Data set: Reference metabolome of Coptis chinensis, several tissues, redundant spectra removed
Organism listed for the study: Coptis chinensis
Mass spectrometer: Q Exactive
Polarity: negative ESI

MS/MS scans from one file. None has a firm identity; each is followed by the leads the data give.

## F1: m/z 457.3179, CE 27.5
{"MZ": [81.035, 83.050, 101.061, 127.040, 145.051, 201.077, 219.087, 255.233, 457.318], "intensity": [0.12, 1.00, 0.05, 0.07, 0.18, 0.05, 0.07, 0.29, 0.39], "label": ["C5H5O-", "C5H7O-", "C5H9O2-", "C6H7O3-", "C6H9O4-", "C9H13O5-", "C9H15O6-", "C16H31O2-", "precursor"]}
Annotation: Tentative composition C25H45O7-.

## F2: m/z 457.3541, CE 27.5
{"MZ": [57.034, 71.050, 89.025, 255.234, 267.270, 281.286, 325.311, 369.301, 371.318, 457.355], "intensity": [0.07, 0.18, 0.08, 0.19, 0.89, 0.54, 0.23, 0.94, 0.13, 1.00], "label": ["C3H5O-", "C4H7O-", "C3H5O3-", "C16H31O2-", "C18H35O-", "C19H37O-", "C21H41O2-", "C22H41O4- loss of C4H8O2", "C22H43O4- loss of C4H6O2", "precursor"]}
Annotation: Tentative composition C26H49O6-. (p = 0.61)

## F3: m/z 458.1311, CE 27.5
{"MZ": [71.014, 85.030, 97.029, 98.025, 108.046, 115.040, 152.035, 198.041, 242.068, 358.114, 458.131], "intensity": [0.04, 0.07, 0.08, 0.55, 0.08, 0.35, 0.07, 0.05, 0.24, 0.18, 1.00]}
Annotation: Ranked ion formulas (unconfirmed): C19H24NO12- (98% of fragment height). The first would be C19H25NO12 as [M-H]-. Under C19H24NO12-: main product ions: 358.114 C15H20NO9-, 242.068 C10H12NO6-, 198.041 C8H8NO5-, 152.035 C7H6NO3-, 115.040 C5H7O3-, 108.046 C6H6NO-, 98.025 C4H4NO2-, 97.029 C5H5O2-, 85.030 C4H5O2-, 71.014 C3H3O2-. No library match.

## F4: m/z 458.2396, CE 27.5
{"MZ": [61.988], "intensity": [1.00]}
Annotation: Ranked ion formulas (unconfirmed): C22H36NO9- (69% of fragment height). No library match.

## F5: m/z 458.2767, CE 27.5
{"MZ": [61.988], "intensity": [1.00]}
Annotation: Ranked ion formulas (unconfirmed): C23H40NO8- (69% of fragment height). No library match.

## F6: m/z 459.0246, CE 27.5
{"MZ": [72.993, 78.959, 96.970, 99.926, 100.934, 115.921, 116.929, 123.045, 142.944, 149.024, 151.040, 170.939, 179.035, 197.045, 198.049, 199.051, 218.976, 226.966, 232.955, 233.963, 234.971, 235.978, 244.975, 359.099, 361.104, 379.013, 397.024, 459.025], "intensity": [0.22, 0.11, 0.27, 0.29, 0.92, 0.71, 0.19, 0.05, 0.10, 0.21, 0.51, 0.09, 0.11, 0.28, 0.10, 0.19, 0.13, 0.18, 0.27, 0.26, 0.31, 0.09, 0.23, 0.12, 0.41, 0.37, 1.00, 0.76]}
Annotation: Likely inorganic or metal-containing ion. (p = 0.80)

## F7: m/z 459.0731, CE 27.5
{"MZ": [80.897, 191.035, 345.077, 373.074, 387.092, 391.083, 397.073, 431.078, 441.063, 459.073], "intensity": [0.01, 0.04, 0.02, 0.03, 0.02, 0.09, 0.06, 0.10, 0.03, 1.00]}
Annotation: Neutral losses: H2O to 441.063, CO to 431.078, C3H2O3 to 373.074. Formula: undetermined. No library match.

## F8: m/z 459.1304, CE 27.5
{"MZ": [59.014, 225.056, 239.071, 253.051, 267.066, 268.074, 296.069, 297.076, 343.214, 459.131], "intensity": [0.05, 0.06, 0.46, 0.03, 0.43, 0.20, 0.82, 0.10, 0.05, 1.00], "label": ["C2H3O2-", "C14H9O3-", "C15H11O3-", "C15H9O4-", "C16H11O4-", "C16H12O4-•", "C17H12O5-•", "C17H13O5-", "", "precursor"]}
Annotation: Ion C23H23O10-, likely [M-H]- of C23H24O10; structure open. (p = 0.78).
Ranked candidates for C23H24O10 [M-H]-: Cc1c(OC2OC(CO)C(O)C(O)C2O)c(C)c2occ(-c3ccc(O)cc3)c(=O)c2c1O 0.17; something else 0.83

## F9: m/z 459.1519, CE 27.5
{"MZ": [133.030, 135.045, 161.024, 179.035, 459.153], "intensity": [0.06, 0.09, 1.00, 0.14, 0.71], "label": ["C8H5O2-", "C8H7O2-", "C9H5O3-", "C9H7O4-", "precursor"]}
Annotation: [M-H]- of C20H28O12; a weak lead is CC(O)(CO)C(O)COC1OC(COC(=O)C=Cc2ccc(O)c(O)c2)C(O)C(O)C1O or something close to it. Likely class: Fatty Acyls. (p = 0.51)

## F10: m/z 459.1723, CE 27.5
{"MZ": [59.014, 71.014, 85.030, 89.024, 101.024, 113.024, 117.019, 119.035, 191.056, 279.109], "intensity": [0.50, 0.28, 0.05, 0.52, 0.26, 0.16, 0.06, 0.24, 0.19, 1.00], "label": ["C2H3O2-", "C3H3O2-", "C4H5O2-", "C3H5O3-", "C4H5O3-", "C5H5O3-", "C4H5O4-", "C4H7O4-", "C7H11O6-", "C11H19O8-"]}
Annotation: Ion C17H31O14-, likely [M-H]- of C17H32O14; structure open. (p = 0.80)

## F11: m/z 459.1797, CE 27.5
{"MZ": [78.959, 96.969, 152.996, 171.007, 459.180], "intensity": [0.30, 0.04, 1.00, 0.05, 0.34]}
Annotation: Ranked ion formulas (unconfirmed): C21H32O9P- (96% of fragment height). The first would be C21H33O9P as [M-H]-. Under C21H32O9P-: peaks explained: 171.007 C3H8O6P-, 152.996 C3H6O5P-, 96.969 H2O4P-, 78.959 O3P-. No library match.

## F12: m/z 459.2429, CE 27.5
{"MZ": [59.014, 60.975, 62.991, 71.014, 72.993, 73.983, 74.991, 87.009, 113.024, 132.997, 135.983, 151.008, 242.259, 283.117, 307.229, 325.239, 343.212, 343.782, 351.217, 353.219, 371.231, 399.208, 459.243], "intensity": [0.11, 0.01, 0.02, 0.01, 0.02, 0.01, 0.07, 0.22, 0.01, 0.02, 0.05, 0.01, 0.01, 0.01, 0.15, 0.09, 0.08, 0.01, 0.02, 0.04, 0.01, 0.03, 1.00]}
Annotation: Small ions: 87.009 C3H3O3-, 72.993 C2HO3-, 71.014 C3H3O2-, 59.014 C2H3O2-. Ranked ion formulas (unconfirmed): C23H39O7S- (83% of fragment height). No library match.

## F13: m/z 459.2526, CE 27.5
{"MZ": [78.959, 125.001, 152.996, 181.027, 277.217, 459.252], "intensity": [0.15, 0.09, 0.06, 0.11, 1.00, 0.58], "label": ["O3P-", "C2H6O4P-", "C3H6O5P-", "C5H10O5P-", "C18H29O2-", "precursor"]}
Annotation: [M-H]- of C23H41O7P; a weak lead is CCC=CCC=CCC=CCCCCCCCC(=O)OCC(O)COP(=O)(O)OCC or something close to it. Likely class: Glycerophospholipids. (p = 0.53).
Ranked candidates for C23H41O7P [M-H]-: CCC=CCC=CCC=CCCCCCCCC(=O)OCC(O)COP(=O)(O)OCC 0.53; CCC=CCC=CCC=CCCCCCCCC(=O)OC(CO)COP(=O)(O)OCC (in silico) 0.03; something else 0.44

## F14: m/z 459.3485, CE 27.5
{"MZ": [133.029, 134.037, 135.045, 137.024, 139.040, 161.024, 178.028, 179.035, 459.349], "intensity": [0.03, 0.06, 0.06, 0.02, 0.01, 0.13, 0.01, 0.06, 1.00], "label": ["C8H5O2-", "C8H6O2-•", "C8H7O2-", "C7H5O3-", "C7H7O3-", "C9H5O3-", "C9H6O4-•", "C9H7O4-", "precursor"]}
Annotation: Likely Eicosanyl caffeate, CCCCCCCCCCCCCCCCCCCCOC(=O)C=Cc1ccc(O)c(O)c1 or a close isomer (C29H48O4, [M-H]-). Likely class: Cinnamic acids and derivatives. (p = 0.73).
Ranked candidates for C29H48O4 [M-H]-: Eicosanyl caffeate, CCCCCCCCCCCCCCCCCCCCOC(=O)C=Cc1ccc(O)c(O)c1 0.73; something else 0.27

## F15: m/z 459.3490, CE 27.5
{"MZ": [397.347, 415.359, 459.349], "intensity": [0.31, 1.00, 0.83], "label": ["C28H45O- loss of CH2O3", "C28H47O2- loss of CO2", "precursor"]}
Annotation: Ion C29H47O4-, likely [M-H]- of C29H48O4; structure open. (p = 0.70)

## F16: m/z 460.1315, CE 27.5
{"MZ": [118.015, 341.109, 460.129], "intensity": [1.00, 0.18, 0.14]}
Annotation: Ranked ion formulas (unconfirmed): C15H26NO15- (78% of fragment height). Under C15H26NO15-: assigned ions: 341.109 C12H21O11-, 118.015 C3H4NO4-. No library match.

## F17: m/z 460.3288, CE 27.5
{"MZ": [59.014, 71.014, 73.029, 78.959, 95.050, 99.045, 109.066, 113.060, 115.040, 124.076, 130.087, 134.925, 145.051, 152.996, 153.999, 157.050, 206.104, 225.223, 253.218, 270.244, 271.228, 312.255, 314.269, 344.377, 350.307, 442.317, 460.329], "intensity": [0.02, 0.02, 0.02, 0.14, 0.02, 0.02, 0.09, 0.01, 0.02, 0.01, 0.01, 0.01, 0.07, 0.28, 0.02, 0.02, 0.01, 0.25, 0.05, 0.06, 0.17, 0.04, 0.01, 0.01, 0.02, 0.05, 1.00], "label": ["C2H3O2-", "C3H3O2-", "C3H5O2-", "", "C6H7O-", "C5H7O2-", "C7H9O-", "C6H9O2-", "C5H7O3-", "C7H10NO-", "C6H12NO2-", "", "C6H9O4-", "", "", "C7H9O4-", "C8H16NO5-", "C15H29O-", "C16H29O2-", "C16H32NO2-", "C16H31O3-", "C18H34NO3-", "", "", "C22H40NO2-", "C24H44NO6- loss of H2O", "precursor"]}
Annotation: Tentative composition C24H46NO7-. (p = 0.87)

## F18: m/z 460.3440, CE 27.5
{"MZ": [123.033, 138.056, 164.035, 460.344], "intensity": [0.11, 1.00, 0.31, 0.62], "label": ["C6H5NO2-•", "C7H8NO2-", "C8H6NO3-", "precursor"]}
Annotation: Tentative composition C28H46NO4-. (p = 0.54).
Ranked candidates for C28H47NO4 [M-H]-: CC(=CCOC(=O)CCC1=C(C)C(O)=NC1=O)CCCC(C)CCCC(C)CCCC(C)C 0.45; something else 0.55

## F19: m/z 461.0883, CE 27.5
{"MZ": [417.061, 418.071, 431.041, 446.066, 461.089], "intensity": [0.19, 0.18, 0.82, 0.04, 1.00], "label": ["C23H13O8- loss of C2H4O", "C23H14O8-•", "", "", "precursor"]}
Annotation: Ion C25H17O9-, likely [M-H]- of C25H18O9; structure open. (p = 0.89).
Ranked candidates for C25H18O9 [M-H]-: COc1cc(-c2oc3cc(=O)cc4oc(-c5ccc(O)c(O)c5)cc(c2O)c43)cc(OC)c1O 0.12; something else 0.88
